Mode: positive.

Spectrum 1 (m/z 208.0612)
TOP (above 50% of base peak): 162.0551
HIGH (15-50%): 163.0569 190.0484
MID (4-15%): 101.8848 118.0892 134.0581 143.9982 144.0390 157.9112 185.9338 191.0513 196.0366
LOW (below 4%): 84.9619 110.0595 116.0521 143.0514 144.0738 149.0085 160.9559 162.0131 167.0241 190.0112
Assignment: C10H10NO4+; most likely C10H9NO4 as [M+H]+. No structure assigned. A better scan would help confirm this. Observed at 1.5 min.
Peak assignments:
- 162.0551: C9H8NO2+ (CH2O2 lost)

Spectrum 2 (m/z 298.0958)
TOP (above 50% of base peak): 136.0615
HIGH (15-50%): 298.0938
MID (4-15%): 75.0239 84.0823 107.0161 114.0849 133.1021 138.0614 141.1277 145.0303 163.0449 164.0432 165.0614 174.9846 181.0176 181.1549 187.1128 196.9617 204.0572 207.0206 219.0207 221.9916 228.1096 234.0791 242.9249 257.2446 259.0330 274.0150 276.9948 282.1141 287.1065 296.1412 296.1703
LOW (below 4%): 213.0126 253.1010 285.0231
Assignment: [M+H]+ of C11H15N5O3S; best candidate, uncertain: 5'-methylthioadenosine, CSCC1OC(n2cnc3c(N)ncnc32)C(O)C1O. A better scan would help confirm this. Observed at 1.0 min.
Peak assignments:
- 107.0161: C3H7O2S+
- 136.0615: C5H6N5+
- 163.0449: C9H9NS+•
- 181.0176: C6H5N4OS+
- 228.1096: C8H14N5O3+ (C3H2S lost)
- 298.0938: C11H16N5O3S+ (precursor)
Ranked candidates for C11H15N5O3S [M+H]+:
- 5'-methylthioadenosine, CSCC1OC(n2cnc3c(N)ncnc32)C(O)C1O: 0.52
- CSC1C(O)C(CO)OC1n1cnc2c(N)ncnc21: 0.12
- CC1(n2cnc3c(N)ncnc32)OC(CO)C(O)C1S: 0.05
- other: 0.31

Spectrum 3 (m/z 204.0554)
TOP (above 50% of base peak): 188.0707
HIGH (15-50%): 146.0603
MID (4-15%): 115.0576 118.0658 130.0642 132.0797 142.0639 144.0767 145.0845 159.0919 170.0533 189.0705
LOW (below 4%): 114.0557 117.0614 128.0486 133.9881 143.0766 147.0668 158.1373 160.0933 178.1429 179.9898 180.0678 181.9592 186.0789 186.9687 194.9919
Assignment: Fragments with one fitting formula: 144.0767 C5H10N3O2+. Observed at 1.1 min.

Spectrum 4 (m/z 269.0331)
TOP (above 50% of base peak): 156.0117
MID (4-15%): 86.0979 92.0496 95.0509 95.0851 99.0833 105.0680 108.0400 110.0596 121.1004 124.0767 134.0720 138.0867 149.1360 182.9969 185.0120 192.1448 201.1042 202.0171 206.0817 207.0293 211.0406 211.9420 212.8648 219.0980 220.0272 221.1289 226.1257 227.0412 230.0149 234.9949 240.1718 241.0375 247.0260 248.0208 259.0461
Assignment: Fragments with one fitting formula: 92.0496 C6H6N+. Observed at 2.2 min.

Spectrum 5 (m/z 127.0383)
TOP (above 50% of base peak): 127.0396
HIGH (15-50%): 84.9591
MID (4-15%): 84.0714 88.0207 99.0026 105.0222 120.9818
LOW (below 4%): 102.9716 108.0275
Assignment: Likely inorganic or metal-containing ion. A better scan would help confirm this. Observed at 0.6 min.

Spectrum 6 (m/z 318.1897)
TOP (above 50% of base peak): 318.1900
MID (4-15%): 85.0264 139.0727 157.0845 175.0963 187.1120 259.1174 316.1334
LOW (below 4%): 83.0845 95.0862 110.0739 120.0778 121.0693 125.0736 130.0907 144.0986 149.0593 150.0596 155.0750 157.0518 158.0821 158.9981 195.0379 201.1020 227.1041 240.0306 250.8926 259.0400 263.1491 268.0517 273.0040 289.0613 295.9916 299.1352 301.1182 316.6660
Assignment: Composition C15H28NO6+; not identified further. A better scan would help confirm this. Observed at 2.1 min.

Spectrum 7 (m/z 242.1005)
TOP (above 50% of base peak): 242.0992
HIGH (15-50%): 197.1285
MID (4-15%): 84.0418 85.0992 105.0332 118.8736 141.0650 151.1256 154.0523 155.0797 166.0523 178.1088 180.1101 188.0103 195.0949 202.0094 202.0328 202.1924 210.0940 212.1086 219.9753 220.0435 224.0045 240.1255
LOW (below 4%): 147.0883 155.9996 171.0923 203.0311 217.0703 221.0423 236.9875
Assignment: Composition C9H17NNaO5+; not identified further. Another ion of the same compound would help confirm this. Observed at 0.6 min.

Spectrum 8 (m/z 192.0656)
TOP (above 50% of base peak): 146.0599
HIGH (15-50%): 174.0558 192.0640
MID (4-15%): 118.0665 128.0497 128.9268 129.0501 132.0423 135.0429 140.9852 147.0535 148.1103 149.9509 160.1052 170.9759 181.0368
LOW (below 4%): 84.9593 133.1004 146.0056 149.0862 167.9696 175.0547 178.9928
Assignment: [M+H]+ of C10H9NO3; best candidate, uncertain: (2-oxo-2,3-dihydro-1H-indol-3-yl)acetic acid, O=C(O)CC1C(O)=Nc2ccccc21. A better scan would help confirm this. Observed at 2.2 min.
Peak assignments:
- 128.0497: C9H6N+ (CH2O2 + H2O lost)
- 146.0599: C9H8NO+ (CH2O2 lost)
- 174.0558: C10H8NO2+ (H2O lost)
- 192.0640: C10H10NO3+ (precursor)
Ranked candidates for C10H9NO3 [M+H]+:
- (2-oxo-2,3-dihydro-1H-indol-3-yl)acetic acid, O=C(O)CC1C(O)=Nc2ccccc21: 0.57
- 5-hydroxyindole-3-acetic acid, O=C(O)Cc1c[nH]c2ccc(O)cc12: 0.04
- other: 0.39

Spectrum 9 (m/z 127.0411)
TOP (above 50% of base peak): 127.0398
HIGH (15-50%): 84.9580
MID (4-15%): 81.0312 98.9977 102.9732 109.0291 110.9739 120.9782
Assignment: Likely inorganic or metal-containing ion. A better scan would help confirm this. Observed at 1.2 min.

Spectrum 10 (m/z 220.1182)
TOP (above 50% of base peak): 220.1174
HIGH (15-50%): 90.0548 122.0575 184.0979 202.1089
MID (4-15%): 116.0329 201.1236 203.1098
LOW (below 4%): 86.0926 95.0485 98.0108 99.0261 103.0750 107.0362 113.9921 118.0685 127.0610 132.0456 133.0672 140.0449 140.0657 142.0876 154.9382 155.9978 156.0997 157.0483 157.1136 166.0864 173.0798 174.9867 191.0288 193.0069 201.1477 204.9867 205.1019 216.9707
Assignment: [M+H]+ of C9H17NO5; best candidate, uncertain: pantothenic acid, CC(C)(CO)C(O)C(=O)NCCC(=O)O. Observed at 0.6 min.
Peak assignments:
- 90.0548: C3H8NO2+
- 103.0750: C5H11O2+
- 166.0864: C9H12NO2+ (3 H2O lost)
- 184.0979: C9H14NO3+ (2 H2O lost)
- 220.1174: C9H18NO5+ (precursor)
Ranked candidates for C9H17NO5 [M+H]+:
- pantothenic acid, CC(C)(CO)C(O)C(=O)NCCC(=O)O: 0.56
- 2-[(2,4-dihydroxy-3,3-dimethylbutanoyl)amino]propanoic acid, CC(NC(=O)C(O)C(C)(C)CO)C(=O)O: 0.04
- other: 0.40

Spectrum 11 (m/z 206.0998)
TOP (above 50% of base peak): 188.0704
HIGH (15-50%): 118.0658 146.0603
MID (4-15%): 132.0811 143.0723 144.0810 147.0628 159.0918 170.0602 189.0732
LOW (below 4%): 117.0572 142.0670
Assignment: Fragments with one fitting formula: 144.0810 C10H10N+, 132.0811 C9H10N+, 118.0658 C8H8N+. Observed at 0.9 min.

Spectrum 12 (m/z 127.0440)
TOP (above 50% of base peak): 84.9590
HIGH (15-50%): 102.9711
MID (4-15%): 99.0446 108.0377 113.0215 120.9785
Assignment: Likely inorganic or metal-containing ion. Observed at 1.1 min.

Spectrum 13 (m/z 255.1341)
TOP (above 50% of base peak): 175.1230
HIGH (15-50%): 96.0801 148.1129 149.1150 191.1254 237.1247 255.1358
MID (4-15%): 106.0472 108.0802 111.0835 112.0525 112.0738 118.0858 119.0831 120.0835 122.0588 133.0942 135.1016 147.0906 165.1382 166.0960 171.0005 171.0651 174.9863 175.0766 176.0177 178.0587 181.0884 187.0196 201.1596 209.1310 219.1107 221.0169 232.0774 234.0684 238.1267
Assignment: Likely pyrraline, NC(CCCCn1c(C=O)ccc1CO)C(=O)O (C12H18N2O4, [M+H]+). Observed at 0.7 min.
Peak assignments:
- 96.0801: C6H10N+
- 108.0802: C7H10N+
- 118.0858: C5H12NO2+
- 135.1016: C6H15O3+
- 148.1129: C10H14N+
- 165.1382: C10H17N2+ (C2H2O4 lost)
- 171.0651: C8H11O4+ (C4H8N2 lost)
- 175.0766: C11H11O2+ (CH8N2O2 lost)
- 175.1230: C11H15N2+ (CH4O4 lost)
- 237.1247: C12H17N2O3+ (H2O lost)
- 255.1358: C12H19N2O4+ (precursor)
Ranked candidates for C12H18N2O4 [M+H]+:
- pyrraline, NC(CCCCn1c(C=O)ccc1CO)C(=O)O: 0.71
- other: 0.29

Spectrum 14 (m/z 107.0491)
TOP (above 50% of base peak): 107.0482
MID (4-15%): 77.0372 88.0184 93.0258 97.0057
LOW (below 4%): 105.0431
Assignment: Composition C7H7O+; not identified further. A better scan would help confirm this. Observed at 1.4 min.

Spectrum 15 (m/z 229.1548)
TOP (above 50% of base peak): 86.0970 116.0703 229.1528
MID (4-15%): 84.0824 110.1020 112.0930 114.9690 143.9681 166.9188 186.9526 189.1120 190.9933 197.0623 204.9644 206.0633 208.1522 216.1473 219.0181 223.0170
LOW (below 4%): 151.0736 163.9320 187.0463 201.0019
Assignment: Fragments with one fitting formula: 116.0703 C5H10NO2+, 86.0970 C5H12N+. Candidate ion formulas, none certain: C11H21N2O3+, score 0.12. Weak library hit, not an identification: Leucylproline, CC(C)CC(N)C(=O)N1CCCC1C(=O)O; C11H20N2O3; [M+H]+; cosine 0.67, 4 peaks. Observed at 1.0 min.

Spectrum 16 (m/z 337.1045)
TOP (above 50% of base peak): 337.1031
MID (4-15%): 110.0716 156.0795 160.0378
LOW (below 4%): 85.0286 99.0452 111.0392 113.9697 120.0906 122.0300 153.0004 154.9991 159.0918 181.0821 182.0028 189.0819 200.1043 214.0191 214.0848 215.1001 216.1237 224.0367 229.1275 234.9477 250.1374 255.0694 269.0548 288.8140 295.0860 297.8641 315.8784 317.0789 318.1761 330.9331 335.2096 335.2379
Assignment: Ion formula probably C18H18NaO5+. Another ion of the same compound would help confirm this. Observed at 0.6 min.

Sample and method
Organism: Homo sapiens
Mass spectrometer: impact
Method: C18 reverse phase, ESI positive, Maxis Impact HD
Clinical group: healthy
Time: day 6
Material: feces
Extract: ethanol-water (9:1)
Study: Malawi Legume Study
Tags: Stool, metabolomics
Accession: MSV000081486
